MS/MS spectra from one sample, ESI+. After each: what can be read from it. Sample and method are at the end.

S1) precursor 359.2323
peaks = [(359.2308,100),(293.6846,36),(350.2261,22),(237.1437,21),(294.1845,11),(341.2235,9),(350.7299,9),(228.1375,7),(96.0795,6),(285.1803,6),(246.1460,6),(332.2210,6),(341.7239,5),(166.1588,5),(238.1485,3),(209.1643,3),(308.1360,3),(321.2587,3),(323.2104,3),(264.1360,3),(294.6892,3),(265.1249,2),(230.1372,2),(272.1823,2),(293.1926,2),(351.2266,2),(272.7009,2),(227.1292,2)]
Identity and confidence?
Mass differences fit HCN to 332.2210. By mass alone: 166.1588 C11H20N+. RT 235 s.

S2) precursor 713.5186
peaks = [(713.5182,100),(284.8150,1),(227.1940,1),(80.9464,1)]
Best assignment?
Composition C38H74NaO10+; not identified further. This ion alone may not settle the call. RT 594 s.

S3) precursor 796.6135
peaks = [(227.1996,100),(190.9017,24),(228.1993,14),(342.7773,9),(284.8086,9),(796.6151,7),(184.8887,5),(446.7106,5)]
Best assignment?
[M+NH4]+ of C42H82O12; probably CCCCCCCCCCCC(=O)OCCOCCOCCOCCOCCOCCOCCOCCOCCOC(=O)CCCCCCCCCCC or a near isomer. This scan alone may not settle the call. RT 588 s.
Annotated peaks: 227.1996 = C14H27O2+; 796.6151 = C42H86NO12+ (precursor)
Structure candidates for C42H82O12 [M+NH4]+, most likely first: CCCCCCCCCCCC(=O)OCCOCCOCCOCCOCCOCCOCCOCCOCCOC(=O)CCCCCCCCCCC: 0.71; other: 0.29

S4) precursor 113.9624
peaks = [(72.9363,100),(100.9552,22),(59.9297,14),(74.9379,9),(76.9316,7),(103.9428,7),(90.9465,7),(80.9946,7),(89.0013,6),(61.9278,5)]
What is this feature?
Likely inorganic or metal-containing ion. RT 739 s.

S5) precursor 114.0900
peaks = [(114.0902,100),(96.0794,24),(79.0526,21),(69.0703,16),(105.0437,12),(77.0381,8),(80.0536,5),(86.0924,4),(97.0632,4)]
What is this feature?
Mass differences fit NH3 to 97.0632, H2O to 96.0794, H2O + NH3 to 79.0526. By mass alone: 69.0703 C5H9+. RT 92 s.

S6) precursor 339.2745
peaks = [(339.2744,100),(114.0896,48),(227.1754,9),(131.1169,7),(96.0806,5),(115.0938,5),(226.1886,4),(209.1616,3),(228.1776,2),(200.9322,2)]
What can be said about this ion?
Ion formula probably C18H35N4O2+. RT 177 s.
Annotated peaks: 96.0806 = C6H10N+; 131.1169 = C6H15N2O+; 227.1754 = C12H23N2O2+ (C6H12N2 lost); 339.2744 = C18H35N4O2+ (precursor)

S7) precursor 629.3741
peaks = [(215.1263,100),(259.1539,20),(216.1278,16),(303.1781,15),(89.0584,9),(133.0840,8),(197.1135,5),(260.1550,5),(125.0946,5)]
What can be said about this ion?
Ion formula probably C29H57O14+. This ion alone may not settle the call. RT 276 s.

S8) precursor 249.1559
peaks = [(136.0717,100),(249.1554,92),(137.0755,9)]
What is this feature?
Formula candidates: C9H21N4O4+ 0.10. RT 97 s.

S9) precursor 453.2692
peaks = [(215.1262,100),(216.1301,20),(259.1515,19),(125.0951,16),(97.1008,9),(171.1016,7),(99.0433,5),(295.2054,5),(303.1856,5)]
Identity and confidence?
Ion formula probably C21H41O10+. This scan alone may not settle the call. RT 264 s.

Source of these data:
Source given for the study: Marine Sediment
MS platform: impact
Study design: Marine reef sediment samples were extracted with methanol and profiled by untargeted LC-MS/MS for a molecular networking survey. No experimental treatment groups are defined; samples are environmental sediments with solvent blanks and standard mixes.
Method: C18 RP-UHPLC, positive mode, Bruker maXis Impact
Extract: 50% methanol
Material: marine reef sediment
Data set: SEED Sediment Samples Dec 2018
